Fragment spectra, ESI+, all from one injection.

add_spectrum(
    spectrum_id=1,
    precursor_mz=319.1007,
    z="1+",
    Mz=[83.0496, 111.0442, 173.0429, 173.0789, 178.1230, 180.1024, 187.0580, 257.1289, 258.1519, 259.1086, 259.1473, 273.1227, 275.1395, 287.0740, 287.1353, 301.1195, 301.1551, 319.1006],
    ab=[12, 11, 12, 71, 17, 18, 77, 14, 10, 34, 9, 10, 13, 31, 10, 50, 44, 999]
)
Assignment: Reads as calcium adduct ion (CaC11H23N2O4S+). Confidence 0.56. RT 41 s.

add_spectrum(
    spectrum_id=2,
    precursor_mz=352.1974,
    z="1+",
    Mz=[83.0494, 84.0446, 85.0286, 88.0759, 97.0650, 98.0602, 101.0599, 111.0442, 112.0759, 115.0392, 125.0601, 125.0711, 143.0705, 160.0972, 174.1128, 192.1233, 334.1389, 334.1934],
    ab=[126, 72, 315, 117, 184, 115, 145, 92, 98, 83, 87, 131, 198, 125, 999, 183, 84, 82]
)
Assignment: Ion formula probably C15H30NO8+. This scan alone may not settle the call. Confidence 0.75. RT 41 s.

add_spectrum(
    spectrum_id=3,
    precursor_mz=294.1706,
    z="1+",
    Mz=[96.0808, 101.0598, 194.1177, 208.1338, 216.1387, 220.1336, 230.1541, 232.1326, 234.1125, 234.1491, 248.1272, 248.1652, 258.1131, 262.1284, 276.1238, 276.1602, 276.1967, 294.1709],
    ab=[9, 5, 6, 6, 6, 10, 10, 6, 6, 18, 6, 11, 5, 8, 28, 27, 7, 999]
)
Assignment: Losses from the precursor: H2O to 276.1602, CH2O2 to 248.1652, C2H4O2 to 234.1491, CH2O2 + H2O to 230.1541. Peaks explained: 276.1602 C16H22NO3+, 248.1652 C15H22NO2+, 234.1491 C14H20NO2+, 220.1336 C13H18NO2+. Composition C16H24NO4+; not identified further. Confidence 0.96. RT 43 s.

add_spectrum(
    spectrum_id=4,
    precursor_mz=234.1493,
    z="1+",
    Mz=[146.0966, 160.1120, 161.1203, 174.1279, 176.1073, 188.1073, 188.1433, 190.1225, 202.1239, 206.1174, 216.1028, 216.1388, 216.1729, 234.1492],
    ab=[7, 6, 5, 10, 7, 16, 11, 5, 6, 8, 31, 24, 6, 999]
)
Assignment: Losses from the precursor: H2O to 216.1388, CH2O2 to 188.1433, C2H6O to 188.1073, C2H4O2 to 174.1279. Fragments: 216.1388 C14H18NO+, 188.1073 C12H14NO+. Composition C14H20NO2+; not identified further. Confidence 0.93. RT 43 s.

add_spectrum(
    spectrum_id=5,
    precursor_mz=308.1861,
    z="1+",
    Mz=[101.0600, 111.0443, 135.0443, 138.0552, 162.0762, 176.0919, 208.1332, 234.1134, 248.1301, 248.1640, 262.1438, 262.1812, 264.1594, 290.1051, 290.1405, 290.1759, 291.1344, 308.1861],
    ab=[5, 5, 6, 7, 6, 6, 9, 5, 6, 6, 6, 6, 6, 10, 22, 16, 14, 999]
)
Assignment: Losses from the precursor: H2O to 290.1759, CH2O2 to 262.1812, C2H6O to 262.1438, C2H4O2 to 248.1640. Composition C17H26NO4+; not identified further. This scan alone may not settle the call. Confidence 0.94. RT 44 s.

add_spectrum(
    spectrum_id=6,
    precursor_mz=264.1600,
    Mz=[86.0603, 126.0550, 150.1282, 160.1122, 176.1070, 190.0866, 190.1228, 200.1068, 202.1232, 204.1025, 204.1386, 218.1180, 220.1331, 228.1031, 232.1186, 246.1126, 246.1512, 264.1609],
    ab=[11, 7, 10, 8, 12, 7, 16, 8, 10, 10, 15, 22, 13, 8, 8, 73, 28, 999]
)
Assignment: Losses from the precursor: C2H6O to 218.1180, C2H4O2 to 204.1386. Fragment formulas: 218.1180 C13H16NO2+, 204.1386 C13H18NO+, 190.1228 C12H16NO+. Composition C15H22NO3+; not identified further. Confidence 0.95. RT 46 s.

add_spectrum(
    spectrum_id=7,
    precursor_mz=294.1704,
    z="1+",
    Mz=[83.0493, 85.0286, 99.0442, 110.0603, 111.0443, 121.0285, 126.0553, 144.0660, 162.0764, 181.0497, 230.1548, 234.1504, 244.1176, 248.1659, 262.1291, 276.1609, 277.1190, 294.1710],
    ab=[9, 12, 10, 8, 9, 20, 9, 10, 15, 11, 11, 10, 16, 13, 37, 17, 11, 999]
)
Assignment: Losses from the precursor: H2O to 276.1609, CH2O2 to 248.1659, C2H4O2 to 234.1504, CH2O2 + H2O to 230.1548. Assigned ions: 162.0764 C6H12NO4+, 121.0285 C7H5O2+, 85.0286 C4H5O2+. Composition C16H24NO4+; not identified further. Confidence 0.96. RT 49 s.

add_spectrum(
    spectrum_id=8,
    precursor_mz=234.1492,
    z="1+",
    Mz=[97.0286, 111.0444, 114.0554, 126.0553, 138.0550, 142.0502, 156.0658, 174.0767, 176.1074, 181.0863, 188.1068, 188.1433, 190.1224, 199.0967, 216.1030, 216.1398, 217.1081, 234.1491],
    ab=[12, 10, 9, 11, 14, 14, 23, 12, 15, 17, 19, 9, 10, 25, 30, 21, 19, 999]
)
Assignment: Losses from the precursor: H2O to 216.1398, CH2O2 to 188.1433, C2H6O to 188.1068. Ion formula probably C14H20NO2+. This scan alone may not settle the call. Confidence 0.79. RT 50 s.

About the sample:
Source given for the study: environmental samples
Mass spectrometer: Q Exactive
Study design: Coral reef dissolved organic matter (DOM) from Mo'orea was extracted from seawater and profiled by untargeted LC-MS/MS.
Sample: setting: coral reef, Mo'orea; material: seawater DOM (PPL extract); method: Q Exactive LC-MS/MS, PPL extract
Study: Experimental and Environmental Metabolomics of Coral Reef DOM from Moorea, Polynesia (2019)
